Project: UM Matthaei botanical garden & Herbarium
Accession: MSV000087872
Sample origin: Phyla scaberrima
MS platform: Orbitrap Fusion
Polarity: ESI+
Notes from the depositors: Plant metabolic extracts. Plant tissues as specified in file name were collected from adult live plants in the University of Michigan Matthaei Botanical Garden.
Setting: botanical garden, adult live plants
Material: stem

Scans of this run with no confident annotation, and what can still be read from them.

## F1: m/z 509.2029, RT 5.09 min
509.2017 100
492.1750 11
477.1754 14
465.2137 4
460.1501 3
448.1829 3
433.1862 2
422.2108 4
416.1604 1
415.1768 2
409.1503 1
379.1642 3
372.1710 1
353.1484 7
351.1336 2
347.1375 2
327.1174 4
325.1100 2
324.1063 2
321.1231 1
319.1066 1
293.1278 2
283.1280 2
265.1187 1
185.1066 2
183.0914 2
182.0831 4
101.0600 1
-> Neutral losses: NH3 to 492.1750, CH4O to 477.1754, CO2 to 465.2137. Formula candidates: C26H29N4O7+ (90% of fragment height). Under C26H29N4O7+: fragment formulas: 492.1750 C26H26N3O7+, 477.1754 C25H25N4O6+, 465.2137 C25H29N4O5+, 460.1501 C25H22N3O6+, 433.1862 C24H25N4O4+, 416.1604 C24H22N3O4+, 415.1768 C24H23N4O3+, 409.1503 C21H21N4O5+, 379.1642 C22H23N2O4+, 372.1710 C23H22N3O2+, 353.1484 C20H21N2O4+, 351.1336 C20H19N2O4+, 347.1375 C21H19N2O3+, 327.1174 C14H19N2O7+, 321.1231 C19H17N2O3+, 319.1066 C19H15N2O3+, 293.1278 C18H17N2O2+, 283.1280 C13H19N2O5+, 265.1187 C13H17N2O4+, 185.1066 C12H13N2+, 183.0914 C12H11N2+, 101.0600 C5H9O2+.

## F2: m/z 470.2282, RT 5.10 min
470.2281 17 C25H32N3O6+ (precursor)
438.2013 100 C24H28N3O5+ loss of CH4O
394.2114 5 C23H28N3O3+ loss of C2H4O3
323.1383 8 C19H19N2O3+ loss of C6H13NO3
242.1016 2
229.1330 3
170.0960 21 C12H12N+
144.0807 2
84.0799 4
-> Best ion formula, uncertain: C25H32N3O6+. This ion alone may not settle the call. Estimated probability 0.70.

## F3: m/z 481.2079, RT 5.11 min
481.2083 100 C25H29N4O6+ (precursor)
464.1808 20 C25H26N3O6+ loss of NH3
453.2124 1 C24H29N4O5+ loss of CO
437.2186 2 C24H29N4O4+ loss of CO2
437.1592 2
392.1978 4
390.1439 3 C22H20N3O4+ loss of C3H9NO2
378.1825 2
377.1971 2 C22H25N4O2+ loss of C3H4O4
366.1809 9 C21H24N3O3+ loss of C4H5NO3
365.1727 10 C21H23N3O3+•
360.1706 3 C22H22N3O2+ loss of C3H7NO4
335.1872 1
323.1375 2
321.1595 3 C20H21N2O2+ loss of C5H8N2O4
311.1345 1 C13H19N4O5+ loss of C12H10O
289.1333 1 C19H17N2O+ loss of C6H12N2O5
267.1107 2
265.1327 1 C17H17N2O+
253.1176 2 C12H17N2O4+
239.1169 7 C15H15N2O+
235.0857 1 C15H11N2O+
221.1077 1 C15H13N2+
216.1018 5 C13H14NO2+
199.0872 3 C12H11N2O+
171.0926 1
145.0607 6 C5H9N2O3+
144.0808 1 C10H10N+
-> C25H29N4O6+; most likely C25H28N4O6 as [M+H]+. No structure assigned. Estimated probability 0.80.

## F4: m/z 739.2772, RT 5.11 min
739.2761 100 C33H48NaO17+ (precursor)
409.1619 4 C22H26NaO6+
409.1093 58 C17H22NaO10+
391.0975 13
371.1667 40 C16H28NaO8+
353.1552 4
337.7671 4
265.1461 3
146.1518 3
-> Best ion formula, uncertain: C33H48NaO17+. Estimated probability 0.68.

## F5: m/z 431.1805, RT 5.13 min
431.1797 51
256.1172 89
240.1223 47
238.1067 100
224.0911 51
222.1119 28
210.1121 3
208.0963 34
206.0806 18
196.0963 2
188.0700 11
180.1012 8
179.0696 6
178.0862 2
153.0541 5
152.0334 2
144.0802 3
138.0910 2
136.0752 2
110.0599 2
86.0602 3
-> Formula candidates: C22H27N2O7+ (98% of fragment height). Top candidate: [M+H]+ of C22H26N2O7. Under C22H27N2O7+: peaks explained: 256.1172 C12H18NO5+, 240.1223 C12H18NO4+, 238.1067 C12H16NO4+, 224.0911 C11H14NO4+, 222.1119 C12H16NO3+, 208.0963 C11H14NO3+, 206.0806 C11H12NO3+, 188.0700 C11H10NO2+, 180.1012 C10H14NO2+, 179.0696 C10H11O3+, 153.0541 C8H9O3+.

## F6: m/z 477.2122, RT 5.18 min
477.2103 100 C26H29N4O5+ (precursor)
460.1817 10
445.1813 1
401.1974 1
348.1710 4 C21H22N3O2+ loss of C5H7NO3
333.1593 2 C21H21N2O2+ loss of C5H8N2O3
332.1331 1
331.1434 39 C21H19N2O2+ loss of C5H10N2O3
301.1331 1
299.1162 1
273.1380 1
249.1237 2 C13H17N2O3+
188.0699 1
144.0806 4 C10H10N+
130.0495 2 C5H8NO3+
86.0605 1
-> Best ion formula, uncertain: C26H29N4O5+. Estimated probability 0.81.

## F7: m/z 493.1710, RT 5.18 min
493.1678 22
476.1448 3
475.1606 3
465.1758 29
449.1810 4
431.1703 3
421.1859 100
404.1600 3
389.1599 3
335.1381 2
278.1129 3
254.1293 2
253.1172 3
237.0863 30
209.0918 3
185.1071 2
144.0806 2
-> Neutral losses: CO to 465.1758. Formula candidates: C25H25N4O7+ (97% of fragment height). Top candidate: [M+H]+ of C25H24N4O7. Under C25H25N4O7+: fragment formulas: 465.1758 C24H25N4O6+, 421.1859 C23H25N4O4+, 237.0863 C11H13N2O4+.

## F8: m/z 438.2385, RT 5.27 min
438.2380 29 C25H32N3O4+ (precursor)
410.1718 4
406.2114 9 C24H28N3O3+ loss of CH4O
394.1754 2
335.1744 16 C21H23N2O2+ loss of C4H9NO2
305.1644 2
303.1487 3
254.1377 6 C13H20NO4+ loss of C12H12N2
252.1229 9 C13H18NO4+ loss of C12H14N2
251.1537 100 C17H19N2+ loss of C8H13NO4
249.1379 9 C17H17N2+ loss of C8H15NO4
222.1271 3
200.0909 2
170.0961 11 C12H12N+
144.0804 7 C10H10N+
-> Best ion formula, uncertain: C25H32N3O4+. Estimated probability 0.60.

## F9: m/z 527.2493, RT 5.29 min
527.2490 100 C27H35N4O7+ (precursor)
510.2240 5 C27H32N3O7+ loss of NH3
495.2228 43 C26H31N4O6+ loss of CH4O
478.1961 5 C26H28N3O6+ loss of CH7NO
468.2357 2
467.2277 10 C25H31N4O5+ loss of C2H4O2
450.2013 1
423.2361 3
398.2060 11 C22H28N3O4+ loss of C5H7NO3
397.1989 6 C22H27N3O4+•
366.1802 7 C21H24N3O3+ loss of C6H11NO4
355.1655 4 C20H23N2O4+ loss of C7H12N2O3
352.1490 1
338.1859 5 C20H24N3O2+ loss of C7H11NO5
323.1386 2 C19H19N2O3+
311.1220 3
265.1175 2
251.1016 5 C12H15N2O4+
205.0966 3 C11H13N2O2+
199.0857 2
173.0917 15 C7H13N2O3+
159.0764 2 C6H11N2O3+
156.0652 9 C7H10NO3+
144.0803 5 C10H10N+
130.0497 4 C5H8NO3+
86.0604 1
85.0652 8 C5H9O+
84.0448 2
-> C27H35N4O7+; most likely C27H34N4O7 as [M+H]+. No structure assigned. Estimated probability 0.86.

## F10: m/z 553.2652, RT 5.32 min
553.2648 93 C29H37N4O7+ (precursor)
536.2386 20 C29H34N3O7+ loss of NH3
509.2754 21 C28H37N4O5+ loss of CO2
491.2648 33 C28H35N4O4+ loss of CH2O3
450.2380 7 C26H32N3O4+ loss of C3H5NO3
438.2369 8 C25H32N3O4+ loss of C4H5NO3
437.2293 6
435.2014 10 C24H27N4O4+ loss of C5H10O3
417.1907 11
325.1757 3
321.1227 11 C19H17N2O3+
307.1650 10 C16H23N2O4+
281.1277 3
269.1647 7 C17H21N2O+
267.1122 38 C16H15N2O2+
251.1017 12 C12H15N2O4+
238.1435 6 C13H20NO3+
235.0862 5 C15H11N2O+
223.1073 100 C11H15N2O3+
221.1069 3
213.1016 8 C13H13N2O+
206.0809 18 C11H12NO3+
191.0811 62 C10H11N2O2+
182.0810 6 C9H12NO3+
180.1016 7 C10H14NO2+
154.0860 4
148.0756 4
138.0544 4
-> C29H37N4O7+; most likely C29H36N4O7 as [M+H]+. No structure assigned. Estimated probability 0.85.

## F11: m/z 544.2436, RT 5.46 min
544.2434 48 C31H34N3O6+ (precursor)
512.2169 17 C30H30N3O5+ loss of CH4O
468.2273 6 C29H30N3O3+ loss of C2H4O3
358.1278 21 C19H20NO6+ loss of C12H14N2
343.1289 2
335.1747 23 C21H23N2O2+
314.1378 3
306.0965 4 C15H16NO6+
305.1632 3
303.1481 6 C20H19N2O+
251.1537 100 C17H19N2+
249.1378 8 C17H17N2+
222.1279 3
199.1221 4
182.0959 2
171.0914 5 C11H11N2+
170.0960 21 C12H12N+
144.0805 5 C10H10N+
-> C31H34N3O6+; most likely C31H33N3O6 as [M+H]+. No structure assigned. Estimated probability 0.87.

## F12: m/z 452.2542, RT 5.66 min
452.2537 63 C26H34N3O4+ (precursor)
420.2271 16 C25H30N3O3+ loss of CH4O
376.2371 6 C24H30N3O+ loss of C2H4O3
335.1745 26 C21H23N2O2+ loss of C5H11NO2
303.1485 5 C20H19N2O+ loss of C6H15NO3
268.1523 2
266.1381 17 C14H20NO4+ loss of C12H14N2
251.1539 100 C17H19N2+
249.1382 6 C17H17N2+
222.1273 2
214.1067 6 C10H16NO4+
207.1492 3
199.1227 4 C13H15N2+
171.0911 3
170.0960 18 C12H12N+
144.0806 6 C10H10N+
-> C26H34N3O4+; most likely C26H33N3O4 as [M+H]+. No structure assigned. Estimated probability 0.73.

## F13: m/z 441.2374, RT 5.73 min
441.2378 100 C25H33N2O5+ (precursor)
423.2271 99 C25H31N2O4+ loss of H2O
423.1848 5
409.2097 2
397.2115 39 C23H29N2O4+ loss of C2H4O
391.1985 2
367.1642 29 C21H23N2O4+ loss of C4H10O
365.1845 3
349.1540 3
339.1694 4 C20H23N2O3+ loss of C5H10O2
339.1237 11
338.1198 3
323.1391 3
267.1486 9 C17H19N2O+ loss of C8H14O4
251.1537 19 C17H19N2+ loss of C8H14O5
250.1459 21 C17H18N2+•
223.1228 7 C15H15N2+
200.0893 2
199.0866 2
144.0806 11 C10H10N+
-> C25H33N2O5+; most likely C25H32N2O5 as [M+H]+. No structure assigned. Estimated probability 0.84.

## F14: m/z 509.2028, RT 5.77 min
509.2013 100 C26H29N4O7+ (precursor)
492.1739 4
477.1786 6
465.2130 16 C25H29N4O5+ loss of CO2
448.1867 2
433.1854 4 C24H25N4O4+ loss of C2H4O3
379.1663 2
377.1487 21 C22H21N2O4+ loss of C4H8N2O3
296.8429 1
293.1277 62 C18H17N2O2+
281.1119 2 C13H17N2O5+
279.0972 5 C13H15N2O5+
269.1119 2
267.1114 5
249.1376 2
241.0960 2
235.1079 3 C12H15N2O3+
229.0958 2
215.0812 2
214.0848 5
197.1070 3 C13H13N2+
188.0705 2
185.1068 2
177.1249 1
168.0807 2
156.0804 5 C11H10N+
144.0805 1
-> Best ion formula, uncertain: C26H29N4O7+. Estimated probability 0.60.

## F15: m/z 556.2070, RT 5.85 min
556.2065 100 C31H30N3O7+ (precursor)
538.1962 54 C31H28N3O6+ loss of H2O
506.1692 3 C30H24N3O5+ loss of CH6O2
494.2062 2
462.1788 3
372.1081 2
333.1592 5 C21H21N2O2+
331.1434 53 C21H19N2O2+
328.1180 2
301.1330 4 C20H17N2O+
299.1179 2
247.1219 2 C17H15N2+
144.0804 4 C10H10N+
-> C31H30N3O7+; most likely C31H29N3O7 as [M+H]+. No structure assigned. Estimated probability 0.87.

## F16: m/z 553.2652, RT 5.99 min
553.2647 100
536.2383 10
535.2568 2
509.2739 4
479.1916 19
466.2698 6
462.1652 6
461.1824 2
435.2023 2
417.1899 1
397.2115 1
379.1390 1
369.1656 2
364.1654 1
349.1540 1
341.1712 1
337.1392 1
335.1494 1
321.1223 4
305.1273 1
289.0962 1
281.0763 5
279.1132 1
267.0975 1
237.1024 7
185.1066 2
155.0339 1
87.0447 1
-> Neutral losses: NH3 to 536.2383. Formula candidates: C29H37N4O7+ (90% of fragment height). Top candidate: [M+H]+ of C29H36N4O7. Under C29H37N4O7+: peaks explained: 536.2383 C29H34N3O7+, 509.2739 C28H37N4O5+, 479.1916 C25H27N4O6+, 466.2698 C27H36N3O4+, 435.2023 C24H27N4O4+, 417.1899 C23H29O7+, 397.2115 C23H29N2O4+, 379.1390 C20H19N4O4+, 369.1656 C17H25N2O7+, 364.1654 C21H22N3O3+, 349.1540 C21H21N2O3+, 337.1392 C16H21N2O6+, 321.1223 C19H17N2O3+, 281.0763 C12H13N2O6+, 279.1132 C17H15N2O2+, 267.0975 C12H15N2O5+, 237.1024 C15H13N2O+, 185.1066 C12H13N2+, 155.0339 C7H7O4+, 87.0447 C4H7O2+.

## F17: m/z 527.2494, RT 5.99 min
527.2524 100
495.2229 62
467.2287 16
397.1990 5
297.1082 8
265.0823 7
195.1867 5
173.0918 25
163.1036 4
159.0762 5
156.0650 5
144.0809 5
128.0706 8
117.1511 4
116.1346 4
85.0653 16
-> Neutral losses: CH4O to 495.2229, C2H4O2 to 467.2287. Fragments with one fitting formula: 173.0918 C7H13N2O3+, 159.0762 C6H11N2O3+, 156.0650 C7H10NO3+, 144.0809 C10H10N+, 128.0706 C6H10NO2+. Formula candidates: C27H35N4O7+ (68% of fragment height).

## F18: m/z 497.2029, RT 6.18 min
465.1764 28 C24H25N4O6+ loss of CH4O
447.1665 10 C24H23N4O5+ loss of CH6O2
437.1815 100 C23H25N4O5+ loss of C2H4O2
421.1853 7 C23H25N4O4+ loss of C2H4O3
420.1541 7 C23H22N3O5+ loss of C2H7NO2
393.1930 5
337.7956 5
337.7607 4
329.1278 5 C21H17N2O2+ loss of C4H12N2O5
305.1266 5
283.0920 55 C12H15N2O6+
267.0977 4 C12H15N2O5+
266.0661 6 C12H12NO6+
265.0815 9 C12H13N2O5+
253.0817 60 C11H13N2O5+
239.1022 19 C11H15N2O4+
235.0708 3
225.0844 3
213.1008 3
209.0910 12 C10H13N2O3+
199.0861 12 C12H11N2O+
192.9101 3
185.1068 7 C12H13N2+
168.0655 25 C8H10NO3+
144.0806 3
138.0548 6 C7H8NO2+
72.0449 18 C3H6NO+
-> C25H29N4O7+; most likely C25H28N4O7 as [M+H]+. No structure assigned. Estimated probability 0.86.

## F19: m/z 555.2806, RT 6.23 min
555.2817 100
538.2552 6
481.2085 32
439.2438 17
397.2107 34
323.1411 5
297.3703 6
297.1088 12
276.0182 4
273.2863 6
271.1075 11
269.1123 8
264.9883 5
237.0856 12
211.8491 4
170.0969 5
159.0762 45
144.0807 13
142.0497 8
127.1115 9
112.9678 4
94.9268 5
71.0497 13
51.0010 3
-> Formula candidates: C21H41ClFN8O6+ (81% of fragment height). Top candidate: [M+H]+ of C21H40ClFN8O6. Under C21H41ClFN8O6+: fragment formulas: 538.2552 C21H38ClFN7O6+, 481.2085 C17H31ClFN8O5+, 397.2107 C18H30ClN6O2+, 159.0762 C6H11N2O3+, 144.0807 C10H10N+, 127.1115 C8H15O+, 71.0497 C4H7O+.
